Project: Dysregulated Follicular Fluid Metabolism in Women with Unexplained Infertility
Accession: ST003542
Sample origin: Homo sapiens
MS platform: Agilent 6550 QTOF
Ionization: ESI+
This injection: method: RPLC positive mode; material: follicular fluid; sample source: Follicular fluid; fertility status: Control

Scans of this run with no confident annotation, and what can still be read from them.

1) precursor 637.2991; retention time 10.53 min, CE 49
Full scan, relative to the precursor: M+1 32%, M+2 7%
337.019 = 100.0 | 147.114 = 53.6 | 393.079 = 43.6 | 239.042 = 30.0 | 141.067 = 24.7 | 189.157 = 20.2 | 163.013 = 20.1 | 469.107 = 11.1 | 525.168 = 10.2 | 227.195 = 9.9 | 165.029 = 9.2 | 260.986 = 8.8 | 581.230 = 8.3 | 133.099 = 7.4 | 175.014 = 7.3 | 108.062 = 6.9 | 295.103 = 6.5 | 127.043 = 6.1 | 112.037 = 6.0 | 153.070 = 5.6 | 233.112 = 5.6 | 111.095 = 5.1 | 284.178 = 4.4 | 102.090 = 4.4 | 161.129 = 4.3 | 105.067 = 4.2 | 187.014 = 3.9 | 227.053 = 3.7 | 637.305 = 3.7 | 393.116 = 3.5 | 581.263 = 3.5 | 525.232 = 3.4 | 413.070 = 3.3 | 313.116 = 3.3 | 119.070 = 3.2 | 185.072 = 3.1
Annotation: Tentatively Neomycin, NCC1OC(OC2C(CO)OC(OC3C(O)C(N)CC(N)C3OC3OC(CN)C(O)C(O)C3N)C2O)C(N)C(O)C1O or a related isomer (C23H46N6O13, [M+Na]+). A better scan would help confirm this. Confidence 0.54.
Peaks: m/z 102.090 C5H12NO+ | m/z 112.037 C3H7NNaO2+ | m/z 284.178 C10H26N3O6+
Possible structures for C23H46N6O13 [M+Na]+ (probability): Neomycin, NCC1OC(OC2C(CO)OC(OC3C(O)C(N)CC(N)C3OC3OC(CN)C(O)C(O)C3N)C2O)C(N)C(O)C1O: 0.54 | other: 0.46

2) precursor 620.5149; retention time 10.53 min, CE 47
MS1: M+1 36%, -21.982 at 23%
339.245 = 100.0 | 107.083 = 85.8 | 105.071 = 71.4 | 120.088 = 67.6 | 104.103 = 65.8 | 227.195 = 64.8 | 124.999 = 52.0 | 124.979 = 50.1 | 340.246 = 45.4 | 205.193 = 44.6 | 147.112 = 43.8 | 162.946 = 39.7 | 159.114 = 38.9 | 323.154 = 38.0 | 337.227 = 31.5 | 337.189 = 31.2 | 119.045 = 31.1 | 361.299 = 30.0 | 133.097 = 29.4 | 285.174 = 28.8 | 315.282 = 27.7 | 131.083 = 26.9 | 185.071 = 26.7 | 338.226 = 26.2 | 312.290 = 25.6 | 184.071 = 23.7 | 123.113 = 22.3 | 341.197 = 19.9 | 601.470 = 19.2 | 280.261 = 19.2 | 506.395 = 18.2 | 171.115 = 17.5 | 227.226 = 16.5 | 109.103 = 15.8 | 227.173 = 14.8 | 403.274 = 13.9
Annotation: Small ions: 171.115 C13H15+, 147.112 C6H15N2O2+.

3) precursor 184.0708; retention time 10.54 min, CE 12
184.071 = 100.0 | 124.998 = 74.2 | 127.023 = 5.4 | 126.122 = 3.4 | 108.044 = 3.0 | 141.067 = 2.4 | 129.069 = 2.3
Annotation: Ion formula C5H15NO4P+; adduct and structure open. A better scan would help confirm this. Confidence 0.98.
Peaks: m/z 124.998 C2H6O4P+ loss of C3H9N | m/z 184.071 C5H15NO4P+ (precursor)

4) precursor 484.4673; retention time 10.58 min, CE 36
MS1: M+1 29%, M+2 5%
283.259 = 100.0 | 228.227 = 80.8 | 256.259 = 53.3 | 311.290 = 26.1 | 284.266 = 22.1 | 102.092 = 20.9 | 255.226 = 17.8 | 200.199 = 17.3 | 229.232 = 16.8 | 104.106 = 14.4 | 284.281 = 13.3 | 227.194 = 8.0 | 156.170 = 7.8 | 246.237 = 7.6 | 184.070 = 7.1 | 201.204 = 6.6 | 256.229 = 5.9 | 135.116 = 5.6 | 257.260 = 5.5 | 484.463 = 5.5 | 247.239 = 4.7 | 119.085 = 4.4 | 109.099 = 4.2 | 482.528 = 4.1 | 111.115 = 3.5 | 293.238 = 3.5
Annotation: Small ions: 135.116 C10H15+, 104.106 C5H14NO+.

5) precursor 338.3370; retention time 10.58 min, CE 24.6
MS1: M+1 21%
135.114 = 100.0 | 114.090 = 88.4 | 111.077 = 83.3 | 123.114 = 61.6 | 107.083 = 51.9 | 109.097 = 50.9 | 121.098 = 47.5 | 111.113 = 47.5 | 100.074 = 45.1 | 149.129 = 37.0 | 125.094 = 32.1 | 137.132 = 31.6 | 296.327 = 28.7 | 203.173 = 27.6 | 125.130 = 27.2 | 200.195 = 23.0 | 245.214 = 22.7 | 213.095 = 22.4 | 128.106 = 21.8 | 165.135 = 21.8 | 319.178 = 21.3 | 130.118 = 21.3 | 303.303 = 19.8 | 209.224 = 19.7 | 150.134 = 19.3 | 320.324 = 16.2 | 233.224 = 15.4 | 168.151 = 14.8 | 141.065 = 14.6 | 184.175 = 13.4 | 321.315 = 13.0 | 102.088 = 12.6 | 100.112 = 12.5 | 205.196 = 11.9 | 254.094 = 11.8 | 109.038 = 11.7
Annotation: Ion formula C22H44NO+; adduct and structure open. A better scan would help confirm this. Much of the strong signal is not assigned to this ion.

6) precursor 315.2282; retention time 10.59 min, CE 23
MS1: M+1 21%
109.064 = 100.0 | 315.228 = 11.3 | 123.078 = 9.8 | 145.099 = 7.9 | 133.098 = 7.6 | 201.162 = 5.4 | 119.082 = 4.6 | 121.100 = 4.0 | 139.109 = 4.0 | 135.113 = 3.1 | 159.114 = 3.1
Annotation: Best ion formula, uncertain: C19H32NaO2+. A better scan would help confirm this. Confidence 0.83.
Peaks: m/z 109.064 C7H9O+ | m/z 121.100 C9H13+ loss of C10H19NaO2 | m/z 123.078 C6H12NaO+ loss of C13H20O | m/z 201.162 C15H21+ loss of C4H11NaO2 | m/z 315.228 C19H32NaO2+ (precursor)

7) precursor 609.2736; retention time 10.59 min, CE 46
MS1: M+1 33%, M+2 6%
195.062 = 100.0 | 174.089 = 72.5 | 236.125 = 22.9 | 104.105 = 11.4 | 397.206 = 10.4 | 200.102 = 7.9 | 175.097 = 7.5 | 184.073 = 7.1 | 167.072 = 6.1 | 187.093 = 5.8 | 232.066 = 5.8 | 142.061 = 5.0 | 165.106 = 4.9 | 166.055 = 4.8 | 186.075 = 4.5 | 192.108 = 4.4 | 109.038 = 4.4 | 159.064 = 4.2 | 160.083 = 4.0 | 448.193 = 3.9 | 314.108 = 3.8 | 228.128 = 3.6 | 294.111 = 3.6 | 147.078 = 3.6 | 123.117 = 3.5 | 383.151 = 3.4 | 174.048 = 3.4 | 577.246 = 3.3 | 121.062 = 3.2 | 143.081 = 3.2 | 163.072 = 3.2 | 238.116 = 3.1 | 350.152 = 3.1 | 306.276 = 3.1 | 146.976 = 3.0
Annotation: Ion formula C33H41N2O9+; adduct and structure open. Class: Corynanthean-type alkaloids. Confidence 1.00.
Peaks: m/z 104.105 C5H14NO+ | m/z 109.038 C5H5N2O+ | m/z 159.064 C7H11O4+ | m/z 174.089 C11H12NO+ | m/z 186.075 C8H12NO4+ | m/z 397.206 C20H31NO7+•

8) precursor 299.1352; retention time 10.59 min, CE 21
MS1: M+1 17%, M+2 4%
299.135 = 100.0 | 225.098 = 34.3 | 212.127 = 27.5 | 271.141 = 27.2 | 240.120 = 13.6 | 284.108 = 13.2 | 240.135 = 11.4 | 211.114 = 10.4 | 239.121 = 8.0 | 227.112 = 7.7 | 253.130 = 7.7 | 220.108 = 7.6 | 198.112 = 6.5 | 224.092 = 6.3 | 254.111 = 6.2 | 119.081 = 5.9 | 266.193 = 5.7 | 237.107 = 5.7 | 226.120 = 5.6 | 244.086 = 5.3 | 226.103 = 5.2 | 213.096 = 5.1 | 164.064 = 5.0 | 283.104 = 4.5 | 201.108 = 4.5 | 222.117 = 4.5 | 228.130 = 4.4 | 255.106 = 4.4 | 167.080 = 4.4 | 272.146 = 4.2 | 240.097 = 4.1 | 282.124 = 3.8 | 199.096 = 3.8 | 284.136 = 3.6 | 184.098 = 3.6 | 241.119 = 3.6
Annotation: Ion formula C17H19N2O3+; adduct and structure open. A better scan would help confirm this.

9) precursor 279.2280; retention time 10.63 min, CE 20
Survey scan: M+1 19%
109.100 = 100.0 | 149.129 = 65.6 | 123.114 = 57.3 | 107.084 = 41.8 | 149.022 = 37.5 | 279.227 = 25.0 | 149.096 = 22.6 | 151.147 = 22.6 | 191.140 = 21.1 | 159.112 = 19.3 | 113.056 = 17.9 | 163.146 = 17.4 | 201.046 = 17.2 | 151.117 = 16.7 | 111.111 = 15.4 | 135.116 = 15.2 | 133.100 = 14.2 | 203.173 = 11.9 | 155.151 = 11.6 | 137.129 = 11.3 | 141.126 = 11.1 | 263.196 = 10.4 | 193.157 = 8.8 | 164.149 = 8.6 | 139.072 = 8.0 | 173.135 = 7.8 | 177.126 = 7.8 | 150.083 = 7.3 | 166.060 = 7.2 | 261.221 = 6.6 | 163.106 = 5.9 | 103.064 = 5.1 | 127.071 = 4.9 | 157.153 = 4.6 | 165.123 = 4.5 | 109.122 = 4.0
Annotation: Ion formula C18H31O2+; adduct and structure open. A better scan would help confirm this. Much of the strong signal is not assigned to this ion.

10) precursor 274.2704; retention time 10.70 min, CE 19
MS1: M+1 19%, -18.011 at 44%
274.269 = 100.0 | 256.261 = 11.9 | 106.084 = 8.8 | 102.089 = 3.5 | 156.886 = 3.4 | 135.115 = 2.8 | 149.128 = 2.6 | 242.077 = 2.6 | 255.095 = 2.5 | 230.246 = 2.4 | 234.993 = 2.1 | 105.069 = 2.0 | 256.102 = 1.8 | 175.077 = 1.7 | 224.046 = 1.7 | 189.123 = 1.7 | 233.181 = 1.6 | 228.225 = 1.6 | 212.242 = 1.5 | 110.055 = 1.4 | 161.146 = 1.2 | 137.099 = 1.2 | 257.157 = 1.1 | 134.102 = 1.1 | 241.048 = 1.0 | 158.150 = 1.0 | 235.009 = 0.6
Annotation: Not annotated.

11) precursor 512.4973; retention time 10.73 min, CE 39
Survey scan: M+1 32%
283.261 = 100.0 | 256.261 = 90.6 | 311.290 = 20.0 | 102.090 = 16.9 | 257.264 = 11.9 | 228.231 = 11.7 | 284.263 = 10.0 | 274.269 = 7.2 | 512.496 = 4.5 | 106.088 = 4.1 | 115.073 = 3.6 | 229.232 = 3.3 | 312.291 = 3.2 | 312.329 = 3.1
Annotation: Tentative formulas, best first: C32H66NO3+, score 0.30.

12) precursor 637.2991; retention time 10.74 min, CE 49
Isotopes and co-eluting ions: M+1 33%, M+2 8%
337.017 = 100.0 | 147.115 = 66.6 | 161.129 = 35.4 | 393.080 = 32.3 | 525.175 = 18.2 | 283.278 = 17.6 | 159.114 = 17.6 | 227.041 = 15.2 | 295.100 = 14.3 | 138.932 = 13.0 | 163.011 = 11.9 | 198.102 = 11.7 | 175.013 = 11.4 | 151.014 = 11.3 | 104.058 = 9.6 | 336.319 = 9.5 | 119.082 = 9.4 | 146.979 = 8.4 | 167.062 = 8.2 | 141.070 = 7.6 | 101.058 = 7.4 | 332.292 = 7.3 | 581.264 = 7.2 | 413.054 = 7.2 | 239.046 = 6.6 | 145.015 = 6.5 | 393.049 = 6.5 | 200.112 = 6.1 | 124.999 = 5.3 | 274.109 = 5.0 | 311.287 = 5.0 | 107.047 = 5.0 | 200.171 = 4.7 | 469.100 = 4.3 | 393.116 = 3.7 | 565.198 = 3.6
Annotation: Best ion formula, uncertain: C33H51O8P2+. A better scan would help confirm this.

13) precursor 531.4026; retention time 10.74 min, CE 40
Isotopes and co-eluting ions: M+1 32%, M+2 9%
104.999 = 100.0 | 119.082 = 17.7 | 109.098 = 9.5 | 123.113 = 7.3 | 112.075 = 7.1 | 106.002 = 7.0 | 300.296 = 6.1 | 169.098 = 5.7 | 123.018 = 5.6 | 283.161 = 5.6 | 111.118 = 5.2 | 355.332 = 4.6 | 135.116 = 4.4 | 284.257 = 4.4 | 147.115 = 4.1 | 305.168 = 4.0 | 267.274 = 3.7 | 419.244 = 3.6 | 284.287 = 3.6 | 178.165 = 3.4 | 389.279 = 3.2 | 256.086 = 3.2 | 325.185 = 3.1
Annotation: Likely formula C30H58O5S ([M+H]+, ion C30H59O5S+). A better scan would help confirm this. Confidence 0.79.
Peaks: m/z 104.999 C3H5O2S+ | m/z 135.116 C10H15+ | m/z 147.115 C11H15+
Possible structures for C30H58O5S [M+H]+ (probability): Didodecyl 3,3'-sulphinylbispropionate, CCCCCCCCCCCCOC(=O)CC[S+]([O-])CCC(=O)OCCCCCCCCCCCC: 0.29 | CCCCCCCCCCCCOC(=O)CCSCC(O)C(=O)OCCCCCCCCCCCC: 0.03 | other: 0.68

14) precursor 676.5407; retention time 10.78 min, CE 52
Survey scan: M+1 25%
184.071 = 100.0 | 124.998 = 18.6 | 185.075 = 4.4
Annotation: Likely the lipid SM 32:1;O2 (C37H75N2O6P, [M+H]+). The selected precursor is its M+1 isotope peak. Confidence 0.89.

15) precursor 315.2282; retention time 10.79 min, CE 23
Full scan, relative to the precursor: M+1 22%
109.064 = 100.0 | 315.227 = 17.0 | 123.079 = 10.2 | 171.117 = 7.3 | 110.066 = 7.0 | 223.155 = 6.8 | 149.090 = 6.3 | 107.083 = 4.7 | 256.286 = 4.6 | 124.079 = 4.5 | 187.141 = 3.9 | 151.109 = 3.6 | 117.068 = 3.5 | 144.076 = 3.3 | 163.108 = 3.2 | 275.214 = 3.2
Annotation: Ion formula C21H31O2+; adduct and structure open. A better scan would help confirm this. Confidence 0.97.
Peaks: m/z 109.064 C7H9O+ | m/z 123.079 C8H11O+ loss of C13H20O | m/z 315.227 C21H31O2+ (precursor)

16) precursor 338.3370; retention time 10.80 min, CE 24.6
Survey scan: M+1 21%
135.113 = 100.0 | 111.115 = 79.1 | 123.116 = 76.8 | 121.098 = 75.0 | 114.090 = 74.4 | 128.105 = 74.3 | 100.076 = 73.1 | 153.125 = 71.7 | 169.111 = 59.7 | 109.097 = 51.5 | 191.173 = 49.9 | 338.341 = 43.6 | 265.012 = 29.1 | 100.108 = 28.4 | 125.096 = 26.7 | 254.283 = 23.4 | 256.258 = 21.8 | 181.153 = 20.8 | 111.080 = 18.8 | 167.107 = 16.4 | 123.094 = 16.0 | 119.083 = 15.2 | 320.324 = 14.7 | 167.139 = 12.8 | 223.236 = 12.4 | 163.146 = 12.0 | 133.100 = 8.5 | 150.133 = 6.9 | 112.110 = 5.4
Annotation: Ion formula C22H44NO+; adduct and structure open. A better scan would help confirm this. Much of the strong signal is not assigned to this ion.
